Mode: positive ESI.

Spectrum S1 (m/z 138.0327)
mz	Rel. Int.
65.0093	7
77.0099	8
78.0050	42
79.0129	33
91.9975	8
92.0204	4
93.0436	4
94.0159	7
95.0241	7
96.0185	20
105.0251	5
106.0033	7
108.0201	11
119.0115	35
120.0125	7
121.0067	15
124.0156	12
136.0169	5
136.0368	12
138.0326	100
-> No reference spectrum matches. No confident formula. Mass differences fit NH3 to 121.0067. RT 1.2 min.

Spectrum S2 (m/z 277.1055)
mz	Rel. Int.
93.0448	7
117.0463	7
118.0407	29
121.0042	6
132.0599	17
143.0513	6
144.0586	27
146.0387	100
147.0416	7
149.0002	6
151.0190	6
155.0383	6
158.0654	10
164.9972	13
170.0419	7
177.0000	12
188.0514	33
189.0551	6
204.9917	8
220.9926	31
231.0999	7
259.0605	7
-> Reads as calcium adduct ion (CaC13H21N2S+). RT 1.7 min.

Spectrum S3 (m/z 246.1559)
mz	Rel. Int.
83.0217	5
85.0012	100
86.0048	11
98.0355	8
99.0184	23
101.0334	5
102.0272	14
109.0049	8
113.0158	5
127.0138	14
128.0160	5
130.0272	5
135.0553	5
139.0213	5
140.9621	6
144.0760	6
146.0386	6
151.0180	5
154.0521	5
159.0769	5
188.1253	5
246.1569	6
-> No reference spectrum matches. No confident formula. Small ions: 144.0760 C5H10N3O2+, 99.0184 C3H3N2O2+. RT 1.1 min.

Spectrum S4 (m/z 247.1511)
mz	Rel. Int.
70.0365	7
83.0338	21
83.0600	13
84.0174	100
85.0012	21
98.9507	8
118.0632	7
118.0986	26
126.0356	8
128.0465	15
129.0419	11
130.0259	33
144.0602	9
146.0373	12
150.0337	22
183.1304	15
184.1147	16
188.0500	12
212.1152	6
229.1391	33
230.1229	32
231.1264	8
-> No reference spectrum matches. No confident formula. Mass differences fit NH3 to 230.1229, H2O to 229.1391. Small ions: 83.0600 C4H7N2+. RT 0.9 min.

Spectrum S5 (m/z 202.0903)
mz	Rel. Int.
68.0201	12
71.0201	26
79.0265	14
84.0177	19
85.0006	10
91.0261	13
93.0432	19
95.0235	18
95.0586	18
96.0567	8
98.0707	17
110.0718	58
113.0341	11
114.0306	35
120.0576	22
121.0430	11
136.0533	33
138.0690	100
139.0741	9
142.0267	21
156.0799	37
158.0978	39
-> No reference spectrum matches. No confident formula. RT 0.5 min.

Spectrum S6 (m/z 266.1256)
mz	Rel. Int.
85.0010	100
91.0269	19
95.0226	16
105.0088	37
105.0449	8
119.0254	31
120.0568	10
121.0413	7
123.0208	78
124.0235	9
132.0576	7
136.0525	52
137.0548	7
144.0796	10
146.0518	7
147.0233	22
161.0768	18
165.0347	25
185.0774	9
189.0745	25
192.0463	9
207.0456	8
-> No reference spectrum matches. No confident formula. Small ions: 105.0449 C6H5N2+. RT 2.3 min.

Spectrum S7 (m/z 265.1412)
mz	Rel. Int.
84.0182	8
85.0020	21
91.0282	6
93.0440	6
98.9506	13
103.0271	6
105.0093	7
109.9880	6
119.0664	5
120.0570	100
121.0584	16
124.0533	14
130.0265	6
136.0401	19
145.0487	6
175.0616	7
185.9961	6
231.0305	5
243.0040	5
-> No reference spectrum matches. No confident formula. Small ions: 93.0440 C5H5N2+, 91.0282 C5H3N2+. RT 1.8 min.

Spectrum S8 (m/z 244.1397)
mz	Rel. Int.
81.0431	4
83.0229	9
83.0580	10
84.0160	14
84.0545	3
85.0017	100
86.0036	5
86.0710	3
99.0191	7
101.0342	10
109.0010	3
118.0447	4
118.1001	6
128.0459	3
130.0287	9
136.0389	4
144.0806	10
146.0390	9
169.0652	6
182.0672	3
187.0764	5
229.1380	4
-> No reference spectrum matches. No confident formula. Small ions: 101.0342 C3H5N2O2+, 99.0191 C3H3N2O2+. RT 1.0 min.

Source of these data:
Sample origin: Polyozellus atrolazulins
Instrument: impact HD
Setting: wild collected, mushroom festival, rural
Extract: methanol
Material: mushroom fruiting body tissue
Dataset: Mount Pisgah Mushrooms 2019 Samples
Keywords: Mushrooms, Mount Pisgah
